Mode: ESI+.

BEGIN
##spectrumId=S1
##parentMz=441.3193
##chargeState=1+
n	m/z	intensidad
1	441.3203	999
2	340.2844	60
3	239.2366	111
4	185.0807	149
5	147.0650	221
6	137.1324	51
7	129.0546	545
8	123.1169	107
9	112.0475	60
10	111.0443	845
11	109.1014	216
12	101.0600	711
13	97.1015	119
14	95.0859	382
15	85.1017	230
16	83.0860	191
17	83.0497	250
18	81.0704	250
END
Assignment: Best ion formula, uncertain: C25H45O6+. May be an in-source fragment. Eluted at 344 s.
Peaks:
- m/z 81.0704 C6H9+
- m/z 83.0497 C5H7O+
- m/z 83.0860 C6H11+
- m/z 85.1017 C6H13+
- m/z 95.0859 C7H11+
- m/z 97.1015 C7H13+
- m/z 101.0600 C5H9O2+
- m/z 109.1014 C8H13+
- m/z 111.0443 C6H7O2+
- m/z 123.1169 C9H15+
- m/z 129.0546 C6H9O3+
- m/z 137.1324 C10H17+
- m/z 147.0650 C6H11O4+
- m/z 185.0807 C9H13O4+
- m/z 239.2366 C16H31O+
- m/z 441.3203 precursor

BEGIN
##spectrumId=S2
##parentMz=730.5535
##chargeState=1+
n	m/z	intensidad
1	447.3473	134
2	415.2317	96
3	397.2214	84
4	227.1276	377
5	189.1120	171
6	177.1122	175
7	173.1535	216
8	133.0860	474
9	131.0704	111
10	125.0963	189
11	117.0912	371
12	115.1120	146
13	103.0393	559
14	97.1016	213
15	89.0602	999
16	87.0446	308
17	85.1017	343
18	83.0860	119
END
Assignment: Low-mass fragments fit 131.0704 C6H11O3+, 117.0912 C6H13O2+, 115.1120 C7H15O+, 103.0393 C4H7O3+, 97.1016 C7H13+, 89.0602 C4H9O2+, 87.0446 C4H7O2+, 85.1017 C6H13+, 83.0860 C6H11+. Often a marker: 89.0602 (polyethylene glycol unit); isomers are possible. Eluted at 343 s.

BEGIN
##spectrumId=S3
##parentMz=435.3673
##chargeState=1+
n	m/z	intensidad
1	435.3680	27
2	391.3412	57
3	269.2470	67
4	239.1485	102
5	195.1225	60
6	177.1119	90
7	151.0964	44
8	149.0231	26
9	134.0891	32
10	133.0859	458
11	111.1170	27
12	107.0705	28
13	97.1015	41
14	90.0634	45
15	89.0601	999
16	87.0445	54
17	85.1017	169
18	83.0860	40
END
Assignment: [M+H]+ of C24H50O6; a weak lead is CCCCCCCCCCCCCCOCCOCCOCCOCCOCCO or something close to it. Likely class: Organooxygen compounds. Eluted at 347 s.
Peaks:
- m/z 85.1017 C6H13+
- m/z 87.0445 C4H7O2+
- m/z 97.1015 C7H13+
- m/z 151.0964 C6H15O4+
- m/z 195.1225 C8H19O5+
- m/z 239.1485 C10H23O6+
- m/z 391.3412 C22H47O5+ (C2H4O lost)
- m/z 435.3680 precursor
Structure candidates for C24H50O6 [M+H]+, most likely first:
- 56% CCCCCCCCCCCCCCOCCOCCOCCOCCOCCO
- 44% other

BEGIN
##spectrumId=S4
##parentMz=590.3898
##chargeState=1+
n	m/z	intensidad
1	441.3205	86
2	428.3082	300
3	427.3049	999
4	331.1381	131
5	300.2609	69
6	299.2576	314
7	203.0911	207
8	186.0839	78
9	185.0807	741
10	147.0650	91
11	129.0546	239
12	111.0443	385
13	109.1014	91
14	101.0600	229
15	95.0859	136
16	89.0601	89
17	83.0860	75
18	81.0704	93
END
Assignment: Best ion formula, uncertain: C30H56NO10+. Eluted at 339 s.
Peaks:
- m/z 81.0704 C6H9+
- m/z 83.0860 C6H11+
- m/z 89.0601 C4H9O2+
- m/z 95.0859 C7H11+
- m/z 101.0600 C5H9O2+
- m/z 109.1014 C8H13+
- m/z 111.0443 C6H7O2+
- m/z 129.0546 C6H9O3+
- m/z 147.0650 C6H11O4+
- m/z 185.0807 C9H13O4+
- m/z 203.0911 C9H15O5+
- m/z 299.2576 C18H35O3+
- m/z 331.1381 C15H23O8+
- m/z 427.3049 C24H43O6+
- m/z 441.3205 C25H45O6+

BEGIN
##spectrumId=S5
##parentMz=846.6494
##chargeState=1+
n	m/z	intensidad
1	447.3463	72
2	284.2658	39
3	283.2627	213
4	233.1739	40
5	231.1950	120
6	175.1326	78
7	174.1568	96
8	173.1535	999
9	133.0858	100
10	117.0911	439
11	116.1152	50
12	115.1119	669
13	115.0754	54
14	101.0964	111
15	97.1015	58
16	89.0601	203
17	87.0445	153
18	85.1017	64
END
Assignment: C43H92NO14+; most likely C43H88O14 as [M+NH4]+. No structure assigned. Eluted at 350 s.
Peaks:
- m/z 85.1017 C6H13+
- m/z 87.0445 C4H7O2+
- m/z 89.0601 C4H9O2+
- m/z 97.1015 C7H13+
- m/z 101.0964 C6H13O+
- m/z 115.0754 C6H11O2+
- m/z 115.1119 C7H15O+
- m/z 117.0911 C6H13O2+
- m/z 173.1535 C10H21O2+
- m/z 175.1326 C9H19O3+
- m/z 231.1950 C13H27O3+
- m/z 283.2627 C18H35O2+
- m/z 447.3463 C28H47O4+
Structure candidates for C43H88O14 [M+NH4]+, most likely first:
- 17% CCCCOCC(C)OCC(C)OCC(C)OCC(C)OCC(C)OCC(C)OCC(C)OCC(C)OCC(C)OCC(C)OCC(C)OCC(C)OCC(C)O (in silico)
- 9% CCCCOC(C)COC(C)COC(C)COC(C)COC(C)COC(C)COC(C)COC(C)COC(C)COC(C)COC(C)COC(C)COC(C)CO
- 74% other

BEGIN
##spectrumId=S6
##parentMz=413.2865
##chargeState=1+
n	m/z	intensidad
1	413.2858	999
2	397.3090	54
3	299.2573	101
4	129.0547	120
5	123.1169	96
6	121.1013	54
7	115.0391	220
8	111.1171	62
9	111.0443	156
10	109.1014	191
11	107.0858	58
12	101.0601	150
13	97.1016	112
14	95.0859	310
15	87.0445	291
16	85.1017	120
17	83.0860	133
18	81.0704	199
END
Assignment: Best ion formula, uncertain: C21H42NaO6+. This ion alone may not settle the call. Eluted at 338 s.
Peaks:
- m/z 81.0704 C6H9+
- m/z 83.0860 C6H11+
- m/z 85.1017 C6H13+
- m/z 87.0445 C4H7O2+
- m/z 95.0859 C7H11+
- m/z 97.1016 C7H13+
- m/z 101.0601 C5H9O2+
- m/z 107.0858 C8H11+
- m/z 109.1014 C8H13+
- m/z 111.0443 C6H7O2+
- m/z 111.1171 C8H15+
- m/z 115.0391 C5H7O3+
- m/z 121.1013 C9H13+
- m/z 123.1169 C9H15+
- m/z 129.0547 C6H9O3+
- m/z 299.2573 C18H35O3+
- m/z 413.2858 precursor

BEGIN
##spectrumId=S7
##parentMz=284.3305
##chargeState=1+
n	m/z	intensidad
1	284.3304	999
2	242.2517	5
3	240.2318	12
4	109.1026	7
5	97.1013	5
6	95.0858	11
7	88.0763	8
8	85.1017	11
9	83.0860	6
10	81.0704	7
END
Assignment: Best ion formula, uncertain: C19H42N+. Eluted at 348 s.

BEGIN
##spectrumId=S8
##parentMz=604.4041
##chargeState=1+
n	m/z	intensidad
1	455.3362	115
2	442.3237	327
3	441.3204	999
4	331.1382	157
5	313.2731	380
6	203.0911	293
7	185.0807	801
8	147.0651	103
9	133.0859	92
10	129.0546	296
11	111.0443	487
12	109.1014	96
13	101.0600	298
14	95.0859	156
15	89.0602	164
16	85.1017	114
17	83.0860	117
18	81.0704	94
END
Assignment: Best ion formula, uncertain: C31H58NO10+. Eluted at 346 s.
Peaks:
- m/z 81.0704 C6H9+
- m/z 83.0860 C6H11+
- m/z 85.1017 C6H13+
- m/z 89.0602 C4H9O2+
- m/z 95.0859 C7H11+
- m/z 101.0600 C5H9O2+
- m/z 109.1014 C8H13+
- m/z 111.0443 C6H7O2+
- m/z 129.0546 C6H9O3+
- m/z 147.0651 C6H11O4+
- m/z 185.0807 C9H13O4+
- m/z 203.0911 C9H15O5+
- m/z 313.2731 C19H37O3+
- m/z 331.1382 C15H23O8+
- m/z 441.3204 C25H45O6+
- m/z 455.3362 C26H47O6+

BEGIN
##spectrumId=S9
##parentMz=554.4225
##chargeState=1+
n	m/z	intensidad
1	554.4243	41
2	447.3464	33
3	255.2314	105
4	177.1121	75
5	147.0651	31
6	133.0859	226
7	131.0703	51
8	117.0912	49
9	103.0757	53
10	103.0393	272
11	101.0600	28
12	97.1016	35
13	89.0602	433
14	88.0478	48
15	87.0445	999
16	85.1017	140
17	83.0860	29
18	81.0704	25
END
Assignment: C28H60NO9+; most likely C28H56O9 as [M+NH4]+. No structure assigned. Eluted at 342 s.
Peaks:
- m/z 85.1017 C6H13+
- m/z 87.0445 C4H7O2+
- m/z 89.0602 C4H9O2+
- m/z 103.0393 C4H7O3+
- m/z 103.0757 C5H11O2+
- m/z 117.0912 C6H13O2+
- m/z 131.0703 C6H11O3+
- m/z 177.1121 C8H17O4+
- m/z 255.2314 C16H31O2+
- m/z 554.4243 precursor
Structure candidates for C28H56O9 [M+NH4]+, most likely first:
- 38% CCCCCCCCCCCCOCCOCCOCCOCCOCCOCCOCCOC(C)=O
- 62% other

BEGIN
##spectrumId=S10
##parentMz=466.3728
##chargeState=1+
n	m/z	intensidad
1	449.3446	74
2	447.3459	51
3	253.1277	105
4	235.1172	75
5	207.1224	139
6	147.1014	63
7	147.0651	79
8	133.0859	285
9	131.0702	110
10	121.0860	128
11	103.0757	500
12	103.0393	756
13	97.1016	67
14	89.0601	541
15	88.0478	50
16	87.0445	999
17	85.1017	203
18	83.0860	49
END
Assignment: Best ion formula, uncertain: C24H52NO7+. Eluted at 345 s.
Peaks:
- m/z 83.0860 C6H11+
- m/z 85.1017 C6H13+
- m/z 87.0445 C4H7O2+
- m/z 97.1016 C7H13+
- m/z 103.0393 C4H7O3+
- m/z 103.0757 C5H11O2+
- m/z 121.0860 C5H13O3+
- m/z 131.0702 C6H11O3+
- m/z 147.0651 C6H11O4+
- m/z 147.1014 C7H15O3+
- m/z 207.1224 C9H19O5+
- m/z 235.1172 C10H19O6+
- m/z 253.1277 C10H21O7+
Structure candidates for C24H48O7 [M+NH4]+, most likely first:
- 31% CCCCCCCCCCCCCCOCCOCCOCCOCCOCC(=O)O
- 69% other

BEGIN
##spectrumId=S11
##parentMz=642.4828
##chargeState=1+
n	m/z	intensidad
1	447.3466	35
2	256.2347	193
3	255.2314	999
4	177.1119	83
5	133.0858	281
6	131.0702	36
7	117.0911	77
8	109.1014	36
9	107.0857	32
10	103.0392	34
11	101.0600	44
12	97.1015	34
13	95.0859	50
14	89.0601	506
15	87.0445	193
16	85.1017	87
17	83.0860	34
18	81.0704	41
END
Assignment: Low-mass fragments fit 117.0911 C6H13O2+, 89.0601 C4H9O2+, 87.0445 C4H7O2+, 85.1017 C6H13+. Often a marker: 89.0601 (polyethylene glycol unit); isomers are possible. Eluted at 339 s.

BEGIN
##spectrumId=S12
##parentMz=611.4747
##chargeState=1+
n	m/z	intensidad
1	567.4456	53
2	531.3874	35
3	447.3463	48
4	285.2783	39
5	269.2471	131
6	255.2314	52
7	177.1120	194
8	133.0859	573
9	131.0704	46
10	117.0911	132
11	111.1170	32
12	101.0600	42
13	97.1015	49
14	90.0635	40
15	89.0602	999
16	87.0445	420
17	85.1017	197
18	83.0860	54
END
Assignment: Low-mass fragments fit 117.0911 C6H13O2+, 89.0602 C4H9O2+, 87.0445 C4H7O2+, 85.1017 C6H13+, 83.0860 C6H11+. Often a marker: 89.0602 (polyethylene glycol unit); isomers are possible. Eluted at 346 s.

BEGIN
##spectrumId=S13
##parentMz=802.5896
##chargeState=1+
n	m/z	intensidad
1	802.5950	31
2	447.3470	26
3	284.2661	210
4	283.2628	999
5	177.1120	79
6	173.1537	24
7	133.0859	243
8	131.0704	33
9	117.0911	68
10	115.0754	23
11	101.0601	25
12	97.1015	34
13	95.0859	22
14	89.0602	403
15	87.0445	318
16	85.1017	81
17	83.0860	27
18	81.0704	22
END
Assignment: C40H84NO14+; most likely C40H80O14 as [M+NH4]+. No structure assigned. A better scan would help confirm this. Eluted at 350 s.
Peaks:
- m/z 85.1017 C6H13+
- m/z 87.0445 C4H7O2+
- m/z 89.0602 C4H9O2+
- m/z 117.0911 C6H13O2+
- m/z 177.1120 C8H17O4+
- m/z 283.2628 C18H35O2+
- m/z 802.5950 precursor
Structure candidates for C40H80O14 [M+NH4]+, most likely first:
- 37% CCCCCCCCCCCCCCCCOCCOCCOCCOCCOCCOCCOCCOCCOCCOCCOCCOCC(=O)O
- 63% other

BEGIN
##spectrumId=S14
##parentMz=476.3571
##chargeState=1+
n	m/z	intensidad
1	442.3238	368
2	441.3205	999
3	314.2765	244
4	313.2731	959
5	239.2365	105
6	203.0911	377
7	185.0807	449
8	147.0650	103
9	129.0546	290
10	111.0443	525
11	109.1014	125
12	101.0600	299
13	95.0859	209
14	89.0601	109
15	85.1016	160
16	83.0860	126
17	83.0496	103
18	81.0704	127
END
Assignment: Best ion formula, uncertain: C25H50NO7+. Eluted at 345 s.
Peaks:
- m/z 81.0704 C6H9+
- m/z 83.0496 C5H7O+
- m/z 83.0860 C6H11+
- m/z 85.1016 C6H13+
- m/z 95.0859 C7H11+
- m/z 101.0600 C5H9O2+
- m/z 109.1014 C8H13+
- m/z 111.0443 C6H7O2+
- m/z 129.0546 C6H9O3+
- m/z 147.0650 C6H11O4+
- m/z 185.0807 C9H13O4+
- m/z 203.0911 C9H15O5+
- m/z 239.2365 C16H31O+
- m/z 313.2731 C19H37O3+
- m/z 441.3205 C25H45O6+ (H2O + NH3 lost)

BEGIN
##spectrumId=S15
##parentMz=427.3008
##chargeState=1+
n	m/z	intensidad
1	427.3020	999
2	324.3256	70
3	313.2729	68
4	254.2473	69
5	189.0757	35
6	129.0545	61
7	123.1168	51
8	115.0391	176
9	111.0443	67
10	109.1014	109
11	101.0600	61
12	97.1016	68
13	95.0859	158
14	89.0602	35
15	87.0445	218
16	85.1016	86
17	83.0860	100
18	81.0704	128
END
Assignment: Low-mass fragments fit 123.1168 C9H15+, 115.0391 C5H7O3+, 111.0443 C6H7O2+, 109.1014 C8H13+, 101.0600 C5H9O2+, 97.1016 C7H13+, 95.0859 C7H11+, 89.0602 C4H9O2+, 87.0445 C4H7O2+, 85.1016 C6H13+, 83.0860 C6H11+, 81.0704 C6H9+. Often a marker: 89.0602 (polyethylene glycol unit); isomers are possible. Eluted at 344 s.

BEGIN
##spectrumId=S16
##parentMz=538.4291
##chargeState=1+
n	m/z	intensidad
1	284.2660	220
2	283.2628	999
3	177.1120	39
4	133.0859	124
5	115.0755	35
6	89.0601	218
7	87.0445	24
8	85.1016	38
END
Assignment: [M+NH4]+ of C28H56O8; a weak lead is CCCCCCCCCCCCCCCC(=O)OCCOCCOCCOCCOCCOCCO or something close to it. Eluted at 351 s.
Peaks:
- m/z 283.2628 C18H35O2+
Structure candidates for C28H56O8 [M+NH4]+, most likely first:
- 63% CCCCCCCCCCCCCCCC(=O)OCCOCCOCCOCCOCCOCCO
- 37% other

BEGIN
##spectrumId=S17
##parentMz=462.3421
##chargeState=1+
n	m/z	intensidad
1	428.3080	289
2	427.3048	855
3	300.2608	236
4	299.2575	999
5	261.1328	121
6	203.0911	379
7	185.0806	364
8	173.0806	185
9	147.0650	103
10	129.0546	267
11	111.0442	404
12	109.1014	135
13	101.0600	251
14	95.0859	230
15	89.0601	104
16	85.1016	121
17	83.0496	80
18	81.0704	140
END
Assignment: Best ion formula, uncertain: C24H48NO7+. Eluted at 339 s.
Peaks:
- m/z 81.0704 C6H9+
- m/z 83.0496 C5H7O+
- m/z 85.1016 C6H13+
- m/z 95.0859 C7H11+
- m/z 101.0600 C5H9O2+
- m/z 109.1014 C8H13+
- m/z 111.0442 C6H7O2+
- m/z 129.0546 C6H9O3+
- m/z 147.0650 C6H11O4+
- m/z 173.0806 C8H13O4+
- m/z 185.0806 C9H13O4+
- m/z 203.0911 C9H15O5+
- m/z 261.1328 C12H21O6+
- m/z 299.2575 C18H35O3+
- m/z 427.3048 C24H43O6+ (H2O + NH3 lost)

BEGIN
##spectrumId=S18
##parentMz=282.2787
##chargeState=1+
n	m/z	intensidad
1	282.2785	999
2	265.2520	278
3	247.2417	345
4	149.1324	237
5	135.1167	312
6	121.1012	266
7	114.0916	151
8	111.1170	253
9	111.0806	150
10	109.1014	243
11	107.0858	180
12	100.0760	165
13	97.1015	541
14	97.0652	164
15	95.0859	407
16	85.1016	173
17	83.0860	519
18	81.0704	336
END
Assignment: A weak lead: FA 18:1 amide, C18H35NO, [M+H]+. Eluted at 345 s.
Peaks:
- m/z 81.0704 C6H9+
- m/z 83.0860 C6H11+
- m/z 85.1016 C6H13+
- m/z 95.0859 C7H11+
- m/z 97.0652 C6H9O+
- m/z 97.1015 C7H13+
- m/z 100.0760 C5H10NO+
- m/z 107.0858 C8H11+
- m/z 109.1014 C8H13+
- m/z 111.0806 C7H11O+
- m/z 111.1170 C8H15+
- m/z 114.0916 C6H12NO+
- m/z 121.1012 C9H13+
- m/z 135.1167 C10H15+
- m/z 149.1324 C11H17+
- m/z 247.2417 C18H31+ (H2O + NH3 lost)
- m/z 265.2520 C18H33O+ (NH3 lost)
- m/z 282.2785 precursor

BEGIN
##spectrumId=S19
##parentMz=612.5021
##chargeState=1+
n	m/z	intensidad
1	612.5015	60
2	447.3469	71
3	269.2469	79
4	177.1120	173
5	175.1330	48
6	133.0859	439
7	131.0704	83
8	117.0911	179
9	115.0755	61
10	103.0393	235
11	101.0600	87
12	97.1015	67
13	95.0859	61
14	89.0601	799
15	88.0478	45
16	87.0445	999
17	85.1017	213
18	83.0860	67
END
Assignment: C32H70NO9+; most likely C32H66O9 as [M+NH4]+. No structure assigned. Likely class: Organooxygen compounds. Eluted at 348 s.
Peaks:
- m/z 83.0860 C6H11+
- m/z 85.1017 C6H13+
- m/z 87.0445 C4H7O2+
- m/z 95.0859 C7H11+
- m/z 97.1015 C7H13+
- m/z 101.0600 C5H9O2+
- m/z 103.0393 C4H7O3+
- m/z 115.0755 C6H11O2+
- m/z 117.0911 C6H13O2+
- m/z 131.0704 C6H11O3+
- m/z 175.1330 C9H19O3+
- m/z 269.2469 C17H33O2+
- m/z 612.5015 precursor
Structure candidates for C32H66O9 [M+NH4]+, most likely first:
- 53% CCCCCCCCCCCCCCCCOCCOCCOCCOCCOCCOCCOCCOCCO
- 47% other

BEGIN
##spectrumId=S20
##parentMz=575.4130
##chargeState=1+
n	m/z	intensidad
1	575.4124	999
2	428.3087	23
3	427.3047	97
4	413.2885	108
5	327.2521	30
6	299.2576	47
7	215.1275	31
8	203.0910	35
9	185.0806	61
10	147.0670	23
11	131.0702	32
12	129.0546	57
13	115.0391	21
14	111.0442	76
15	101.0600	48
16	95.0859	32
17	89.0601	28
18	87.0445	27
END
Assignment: Best ion formula, uncertain: C29H60NaO9+. This ion alone may not settle the call. Eluted at 339 s.
Peaks:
- m/z 87.0445 C4H7O2+
- m/z 89.0601 C4H9O2+
- m/z 95.0859 C7H11+
- m/z 101.0600 C5H9O2+
- m/z 111.0442 C6H7O2+
- m/z 115.0391 C5H7O3+
- m/z 129.0546 C6H9O3+
- m/z 131.0702 C6H11O3+
- m/z 185.0806 C9H13O4+
- m/z 203.0910 C9H15O5+
- m/z 215.1275 C11H19O4+
- m/z 299.2576 C18H35O3+
- m/z 327.2521 C17H36NaO4+
- m/z 413.2885 C21H42NaO6+
- m/z 427.3047 C22H44NaO6+
- m/z 575.4124 precursor

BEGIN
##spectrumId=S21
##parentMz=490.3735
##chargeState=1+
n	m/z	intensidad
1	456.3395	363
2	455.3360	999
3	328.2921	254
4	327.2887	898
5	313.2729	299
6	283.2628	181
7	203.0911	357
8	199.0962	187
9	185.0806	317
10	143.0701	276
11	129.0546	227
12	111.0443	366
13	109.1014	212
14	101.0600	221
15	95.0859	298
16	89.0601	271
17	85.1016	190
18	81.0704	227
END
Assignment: Best ion formula, uncertain: C26H52NO7+. Eluted at 347 s.
Peaks:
- m/z 81.0704 C6H9+
- m/z 85.1016 C6H13+
- m/z 95.0859 C7H11+
- m/z 101.0600 C5H9O2+
- m/z 109.1014 C8H13+
- m/z 111.0443 C6H7O2+
- m/z 129.0546 C6H9O3+
- m/z 143.0701 C7H11O3+
- m/z 185.0806 C9H13O4+
- m/z 199.0962 C10H15O4+
- m/z 203.0911 C9H15O5+
- m/z 283.2628 C18H35O2+
- m/z 313.2729 C19H37O3+
- m/z 327.2887 C20H39O3+
- m/z 455.3360 C26H47O6+ (H2O + NH3 lost)

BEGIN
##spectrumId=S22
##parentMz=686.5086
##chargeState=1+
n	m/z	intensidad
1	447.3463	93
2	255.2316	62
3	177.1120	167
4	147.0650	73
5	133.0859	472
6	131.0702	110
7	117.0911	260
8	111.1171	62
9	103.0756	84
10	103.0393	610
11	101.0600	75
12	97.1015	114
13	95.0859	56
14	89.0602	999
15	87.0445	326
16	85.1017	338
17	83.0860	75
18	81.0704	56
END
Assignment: Low-mass fragments fit 131.0702 C6H11O3+, 117.0911 C6H13O2+, 111.1171 C8H15+, 103.0756 C5H11O2+, 103.0393 C4H7O3+, 101.0600 C5H9O2+, 97.1015 C7H13+, 95.0859 C7H11+, 89.0602 C4H9O2+, 87.0445 C4H7O2+, 85.1017 C6H13+, 83.0860 C6H11+, 81.0704 C6H9+. Often a marker: 89.0602 (polyethylene glycol unit); isomers are possible. Eluted at 344 s.

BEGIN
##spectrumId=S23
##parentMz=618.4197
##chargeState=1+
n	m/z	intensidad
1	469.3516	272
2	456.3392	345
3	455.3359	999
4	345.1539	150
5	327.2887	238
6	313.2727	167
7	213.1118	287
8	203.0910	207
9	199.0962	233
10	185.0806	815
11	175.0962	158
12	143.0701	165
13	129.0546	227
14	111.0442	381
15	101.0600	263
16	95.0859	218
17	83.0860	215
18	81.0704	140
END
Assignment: Best ion formula, uncertain: C32H60NO10+. Eluted at 347 s.
Peaks:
- m/z 81.0704 C6H9+
- m/z 83.0860 C6H11+
- m/z 95.0859 C7H11+
- m/z 101.0600 C5H9O2+
- m/z 111.0442 C6H7O2+
- m/z 129.0546 C6H9O3+
- m/z 143.0701 C7H11O3+
- m/z 175.0962 C8H15O4+
- m/z 185.0806 C9H13O4+
- m/z 199.0962 C10H15O4+
- m/z 203.0910 C9H15O5+
- m/z 213.1118 C11H17O4+
- m/z 327.2887 C20H39O3+
- m/z 345.1539 C16H25O8+
- m/z 455.3359 C26H47O6+
- m/z 469.3516 C27H49O6+

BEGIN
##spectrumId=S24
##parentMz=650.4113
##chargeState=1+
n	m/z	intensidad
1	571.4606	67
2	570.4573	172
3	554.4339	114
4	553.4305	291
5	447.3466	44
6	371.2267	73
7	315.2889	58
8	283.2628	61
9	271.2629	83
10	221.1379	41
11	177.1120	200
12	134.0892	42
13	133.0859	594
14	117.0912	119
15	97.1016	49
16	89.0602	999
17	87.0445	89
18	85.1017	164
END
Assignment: [M+NH4]+ of C29H60O12S; a weak lead is CCCCCCCCCCCCCOCCOCCOCCOCCOCCOCCOCCOCCOS(=O)(=O)O or something close to it. Eluted at 344 s.
Peaks:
- m/z 85.1017 C6H13+
- m/z 87.0445 C4H7O2+
- m/z 89.0602 C4H9O2+
- m/z 97.1016 C7H13+
- m/z 117.0912 C6H13O2+
- m/z 177.1120 C8H17O4+
- m/z 221.1379 C10H21O5+
- m/z 271.2629 C17H35O2+
- m/z 283.2628 C18H35O2+
- m/z 315.2889 C19H39O3+
- m/z 371.2267 C16H35O9+
- m/z 553.4305 C29H61O9+ (H3NO3S lost)
Structure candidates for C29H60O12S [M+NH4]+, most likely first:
- 40% CCCCCCCCCCCCCOCCOCCOCCOCCOCCOCCOCCOCCOS(=O)(=O)O
- 60% other

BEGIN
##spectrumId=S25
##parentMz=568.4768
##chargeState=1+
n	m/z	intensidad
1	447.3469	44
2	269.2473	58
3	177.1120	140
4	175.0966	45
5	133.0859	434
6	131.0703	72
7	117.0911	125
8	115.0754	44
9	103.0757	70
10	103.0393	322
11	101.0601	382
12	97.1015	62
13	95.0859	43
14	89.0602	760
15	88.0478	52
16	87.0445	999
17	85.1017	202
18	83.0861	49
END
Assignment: C30H66NO8+; most likely C30H62O8 as [M+NH4]+. No structure assigned. A better scan would help confirm this. Eluted at 348 s.
Peaks:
- m/z 83.0861 C6H11+
- m/z 85.1017 C6H13+
- m/z 87.0445 C4H7O2+
- m/z 95.0859 C7H11+
- m/z 97.1015 C7H13+
- m/z 101.0601 C5H9O2+
- m/z 103.0393 C4H7O3+
- m/z 103.0757 C5H11O2+
- m/z 115.0754 C6H11O2+
- m/z 117.0911 C6H13O2+
- m/z 131.0703 C6H11O3+
- m/z 175.0966 C8H15O4+
- m/z 269.2473 C17H33O2+
Structure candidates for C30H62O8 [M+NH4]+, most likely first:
- 35% CCCCCCCCCCCCCCCCOCCOCCOCCOCCOCCOCCOCCO
- 65% other

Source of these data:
Listed for the study as a whole: Homo sapiens, environmental samples
Instrument: Orbitrap (Q-Exactive)
Study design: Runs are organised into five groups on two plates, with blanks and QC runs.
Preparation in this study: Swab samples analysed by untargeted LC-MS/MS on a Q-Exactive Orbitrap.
Material: swab
Accession: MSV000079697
